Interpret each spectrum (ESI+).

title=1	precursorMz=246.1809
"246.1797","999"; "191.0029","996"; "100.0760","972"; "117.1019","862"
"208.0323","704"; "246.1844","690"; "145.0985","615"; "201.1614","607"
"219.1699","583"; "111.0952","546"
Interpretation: Precursor loses CH3NO to 201.1614. Small ions: 117.1019 C5H13N2O+, 100.0760 C5H10NO+. No formula scored well. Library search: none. Retention 1449 s. Energy setting: 15.

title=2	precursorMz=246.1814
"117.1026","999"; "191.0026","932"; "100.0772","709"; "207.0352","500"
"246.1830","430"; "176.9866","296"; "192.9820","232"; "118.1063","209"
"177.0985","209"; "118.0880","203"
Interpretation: Small ions: 117.1026 C5H13N2O+. No formula scored well. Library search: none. Retention 1426 s. Energy setting: 15.

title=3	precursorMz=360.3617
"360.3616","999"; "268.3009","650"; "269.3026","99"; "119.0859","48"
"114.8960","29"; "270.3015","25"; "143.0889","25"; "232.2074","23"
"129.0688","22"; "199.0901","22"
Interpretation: [M]+ of C25H46N; a weak lead is Cetalkonium, CCCCCCCCCCCCCCCC[N+](C)(C)Cc1ccccc1 or something close to it. Retention 1462 s. Energy setting: 15.
Possible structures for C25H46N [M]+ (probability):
- Cetalkonium, CCCCCCCCCCCCCCCC[N+](C)(C)Cc1ccccc1: 0.56
- benzyl-diethyl-tetradecylazanium, CCCCCCCCCCCCCC[N+](CC)(CC)Cc1ccccc1: 0.04
- none of these: 0.40
Assigned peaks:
- 119.0859 = C9H11+
- 268.3009 = C18H38N+ (loss of C7H8)
- 360.3616 = C25H46N+ (precursor)

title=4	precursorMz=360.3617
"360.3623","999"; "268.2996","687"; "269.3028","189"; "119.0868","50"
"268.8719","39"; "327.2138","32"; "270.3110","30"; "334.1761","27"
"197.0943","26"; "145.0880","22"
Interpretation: [M]+ of C25H46N; a weak lead is Cetalkonium, CCCCCCCCCCCCCCCC[N+](C)(C)Cc1ccccc1 or something close to it. Retention 1428 s. Energy setting: 15.
Possible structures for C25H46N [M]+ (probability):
- Cetalkonium, CCCCCCCCCCCCCCCC[N+](C)(C)Cc1ccccc1: 0.56
- none of these: 0.44
Assigned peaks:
- 268.2996 = C18H38N+ (loss of C7H8)
- 360.3623 = C25H46N+ (precursor)

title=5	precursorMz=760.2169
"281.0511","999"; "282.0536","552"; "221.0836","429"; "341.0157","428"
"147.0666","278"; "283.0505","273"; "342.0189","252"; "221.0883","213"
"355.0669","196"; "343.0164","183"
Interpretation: Small ions: 147.0666 C7H7N4+. No formula scored well. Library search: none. Retention 1458 s. Energy setting: 15.

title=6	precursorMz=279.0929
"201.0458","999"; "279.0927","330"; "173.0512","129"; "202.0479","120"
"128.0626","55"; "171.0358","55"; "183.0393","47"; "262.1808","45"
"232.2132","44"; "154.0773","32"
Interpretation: Tentatively Triphenylphosphine oxide, O=P(c1ccccc1)(c1ccccc1)c1ccccc1 (C18H15OP, [M+H]+). Retention 1448 s. Energy setting: 15.
Possible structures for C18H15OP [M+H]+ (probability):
- Triphenylphosphine oxide, O=P(c1ccccc1)(c1ccccc1)c1ccccc1: 0.69
- none of these: 0.31
Assigned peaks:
- 201.0458 = C12H10OP+ (loss of C6H6)
- 279.0927 = C18H16OP+ (precursor)

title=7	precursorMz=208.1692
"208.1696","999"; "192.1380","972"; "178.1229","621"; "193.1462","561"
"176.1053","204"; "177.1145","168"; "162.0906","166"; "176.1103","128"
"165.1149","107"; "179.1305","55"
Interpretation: Ion formula probably C13H22NO+. Retention 1379 s. Energy setting: 15.
Possible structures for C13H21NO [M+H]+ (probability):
- CC(C)(C)c1ccc(O)c(C(C)(C)C)n1 (in silico): 0.13
- none of these: 0.87
Assigned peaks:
- 165.1149 = C10H15NO+•
- 178.1229 = C11H16NO+ (loss of C2H6)
- 192.1380 = C12H18NO+ (loss of CH4)
- 193.1462 = C12H19NO+•
- 208.1696 = C13H22NO+ (precursor)

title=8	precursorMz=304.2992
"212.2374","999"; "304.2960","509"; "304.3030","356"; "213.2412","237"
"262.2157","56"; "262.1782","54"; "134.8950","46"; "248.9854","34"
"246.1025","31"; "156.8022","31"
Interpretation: [M]+ of C21H38N; a weak lead is Benzododecinium, CCCCCCCCCCCC[N+](C)(C)Cc1ccccc1 or something close to it. Retention 1490 s. Energy setting: 15.
Possible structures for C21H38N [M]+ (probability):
- Benzododecinium, CCCCCCCCCCCC[N+](C)(C)Cc1ccccc1: 0.56
- none of these: 0.44
Assigned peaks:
- 212.2374 = C14H30N+ (loss of C7H8)
- 304.3030 = C21H38N+ (precursor)

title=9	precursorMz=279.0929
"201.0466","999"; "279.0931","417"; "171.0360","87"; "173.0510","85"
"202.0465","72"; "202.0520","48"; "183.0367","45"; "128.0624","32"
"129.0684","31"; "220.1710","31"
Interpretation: Tentatively Triphenylphosphine oxide, O=P(c1ccccc1)(c1ccccc1)c1ccccc1 (C18H15OP, [M+H]+). This scan alone may not settle the call. Retention 1416 s. Energy setting: 15.
Possible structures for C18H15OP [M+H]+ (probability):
- Triphenylphosphine oxide, O=P(c1ccccc1)(c1ccccc1)c1ccccc1: 0.69
- none of these: 0.31
Assigned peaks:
- 201.0466 = C12H10OP+ (loss of C6H6)
- 279.0931 = C18H16OP+ (precursor)

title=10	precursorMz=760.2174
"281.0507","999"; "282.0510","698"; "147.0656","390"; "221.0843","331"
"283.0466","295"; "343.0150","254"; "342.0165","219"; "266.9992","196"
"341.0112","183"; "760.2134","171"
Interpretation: Reads as siloxane background ion. Retention 1497 s. Energy setting: 15.

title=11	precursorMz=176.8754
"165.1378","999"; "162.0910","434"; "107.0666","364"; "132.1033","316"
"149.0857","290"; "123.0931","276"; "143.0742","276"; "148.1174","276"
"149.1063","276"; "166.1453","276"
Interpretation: No formula scored well. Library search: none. Retention 1435 s. Energy setting: 15.

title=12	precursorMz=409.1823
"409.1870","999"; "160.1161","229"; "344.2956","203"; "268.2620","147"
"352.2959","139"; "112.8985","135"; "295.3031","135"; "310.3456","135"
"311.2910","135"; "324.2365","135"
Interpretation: No formula scored well. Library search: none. The spectrum may be mixed. Retention 1423 s. Energy setting: 15.

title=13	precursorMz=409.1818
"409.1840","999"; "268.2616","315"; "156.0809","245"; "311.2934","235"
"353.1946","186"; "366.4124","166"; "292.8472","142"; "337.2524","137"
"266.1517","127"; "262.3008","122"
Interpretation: Small ions: 156.0809 C11H10N+. No formula scored well. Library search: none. The spectrum may be mixed. Retention 1451 s. Energy setting: 15.

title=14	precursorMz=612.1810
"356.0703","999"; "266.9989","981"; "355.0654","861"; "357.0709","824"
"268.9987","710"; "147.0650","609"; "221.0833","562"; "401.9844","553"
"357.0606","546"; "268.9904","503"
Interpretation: Reads as siloxane background ion. This scan alone may not settle the call. Retention 1385 s. Energy setting: 15.

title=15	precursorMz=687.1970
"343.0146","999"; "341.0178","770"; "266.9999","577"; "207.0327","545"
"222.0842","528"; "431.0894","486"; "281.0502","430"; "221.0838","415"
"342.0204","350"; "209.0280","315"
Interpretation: Reads as siloxane background ion. This scan alone may not settle the call. Retention 1398 s. Energy setting: 15.

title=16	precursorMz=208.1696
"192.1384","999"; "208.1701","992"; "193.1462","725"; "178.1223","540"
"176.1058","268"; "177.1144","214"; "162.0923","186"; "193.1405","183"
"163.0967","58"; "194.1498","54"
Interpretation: Ion formula probably C13H22NO+. Retention 1494 s. Energy setting: 15.
Possible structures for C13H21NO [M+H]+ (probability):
- CC(C)(C)c1ccc(O)c(C(C)(C)C)n1 (in silico): 0.13
- none of these: 0.87
Assigned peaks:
- 178.1223 = C11H16NO+ (loss of C2H6)
- 192.1384 = C12H18NO+ (loss of CH4)
- 193.1462 = C12H19NO+•
- 208.1701 = C13H22NO+ (precursor)

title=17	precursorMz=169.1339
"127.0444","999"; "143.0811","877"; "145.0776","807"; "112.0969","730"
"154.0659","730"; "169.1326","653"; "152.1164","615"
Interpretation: Ion formula probably C9H17N2O+. This scan alone may not settle the call. Some main peaks are unassigned, so the spectrum may be mixed. Retention 1455 s. Energy setting: 15.

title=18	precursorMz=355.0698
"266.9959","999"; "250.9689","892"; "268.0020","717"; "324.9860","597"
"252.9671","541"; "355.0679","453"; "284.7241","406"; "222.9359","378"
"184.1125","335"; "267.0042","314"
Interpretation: No formula scored well. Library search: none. Retention 1420 s. Energy setting: 15.

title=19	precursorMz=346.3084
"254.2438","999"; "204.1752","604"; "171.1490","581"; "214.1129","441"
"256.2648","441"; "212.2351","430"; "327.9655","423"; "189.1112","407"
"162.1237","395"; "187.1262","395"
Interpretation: Ion formula probably C23H40NO+. This scan alone may not settle the call. Some main peaks are unassigned, so the spectrum may be mixed. Retention 1487 s. Energy setting: 15.

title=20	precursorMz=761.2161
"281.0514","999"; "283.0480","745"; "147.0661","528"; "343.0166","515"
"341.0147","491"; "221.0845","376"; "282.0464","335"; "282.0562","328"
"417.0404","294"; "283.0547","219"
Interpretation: Reads as siloxane background ion. The spectrum may be mixed. Retention 1388 s. Energy setting: 15.

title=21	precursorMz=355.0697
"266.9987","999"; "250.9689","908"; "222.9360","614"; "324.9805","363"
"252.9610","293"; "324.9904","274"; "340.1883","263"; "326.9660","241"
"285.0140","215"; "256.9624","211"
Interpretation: No formula scored well. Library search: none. Retention 1394 s. Energy setting: 15.

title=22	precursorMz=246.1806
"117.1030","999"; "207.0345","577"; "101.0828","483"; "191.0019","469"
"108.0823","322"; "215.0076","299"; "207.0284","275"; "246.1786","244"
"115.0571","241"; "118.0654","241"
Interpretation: Small ions: 117.1030 C5H13N2O+. No formula scored well. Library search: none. Retention 1488 s. Energy setting: 15.

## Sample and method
Instrument: Waters SYNAPT G2-S
